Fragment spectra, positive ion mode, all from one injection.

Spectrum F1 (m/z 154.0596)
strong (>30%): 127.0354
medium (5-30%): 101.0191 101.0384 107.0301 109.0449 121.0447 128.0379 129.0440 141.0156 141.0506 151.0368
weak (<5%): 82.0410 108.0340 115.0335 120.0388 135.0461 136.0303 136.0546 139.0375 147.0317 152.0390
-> Unassigned. Retention 3.0 min.

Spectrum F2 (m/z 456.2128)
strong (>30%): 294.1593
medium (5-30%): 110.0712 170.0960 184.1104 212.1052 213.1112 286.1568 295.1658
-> Mass differences fit C6H10O5 to 294.1593. By mass alone: 170.0960 C12H12N+. Retention 3.1 min.

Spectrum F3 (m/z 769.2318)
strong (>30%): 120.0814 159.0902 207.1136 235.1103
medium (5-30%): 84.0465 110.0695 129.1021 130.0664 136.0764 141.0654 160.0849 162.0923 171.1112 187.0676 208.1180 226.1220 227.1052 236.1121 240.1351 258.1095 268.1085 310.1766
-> By mass alone: 141.0654 C6H9N2O2+, 136.0764 C8H10NO+, 129.1021 C6H13N2O+, 120.0814 C8H10N+. Commonly read as 120.0814 (phenylalanine immonium), though other structures fit. Retention 4.9 min.

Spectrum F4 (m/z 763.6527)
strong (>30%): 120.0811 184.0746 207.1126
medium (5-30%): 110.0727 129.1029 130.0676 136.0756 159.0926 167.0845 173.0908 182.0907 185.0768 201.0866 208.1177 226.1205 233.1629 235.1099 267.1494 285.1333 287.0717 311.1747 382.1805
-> By mass alone: 136.0756 C8H10NO+, 129.1029 C6H13N2O+, 120.0811 C8H10N+. Commonly read as 120.0811 (phenylalanine immonium), though other structures fit. Retention 5.0 min.

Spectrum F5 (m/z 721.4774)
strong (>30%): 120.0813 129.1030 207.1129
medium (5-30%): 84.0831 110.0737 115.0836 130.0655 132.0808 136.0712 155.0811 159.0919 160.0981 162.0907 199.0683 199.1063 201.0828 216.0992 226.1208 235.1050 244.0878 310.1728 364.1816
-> By mass alone: 159.0919 C10H11N2+, 132.0808 C9H10N+, 130.0655 C9H8N+, 120.0813 C8H10N+. Commonly read as 159.0919 (tryptophan immonium), 120.0813 (phenylalanine immonium), though other structures fit. Retention 5.2 min.

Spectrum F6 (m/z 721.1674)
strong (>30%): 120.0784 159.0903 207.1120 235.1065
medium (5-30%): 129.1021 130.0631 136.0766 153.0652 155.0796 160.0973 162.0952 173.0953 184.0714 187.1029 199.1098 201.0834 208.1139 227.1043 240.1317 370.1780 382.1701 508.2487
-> By mass alone: 160.0973 C7H14NO3+. Retention 5.3 min.

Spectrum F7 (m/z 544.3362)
strong (>30%): 184.0731
medium (5-30%): 146.9815 185.0745 337.2730 [C21H37O3+] 483.2477
weak (<5%): 86.0974 124.9993 338.2771 484.2530
-> A weak lead: LPC 20:4, C28H50NO7P, [M+H]+. This scan alone may not settle the call. Retention 6.2 min.

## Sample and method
Organism or sample type: Homo sapiens
MS platform: maXis
Run details: material: plasma
Data set: S aureus infection biomarkers
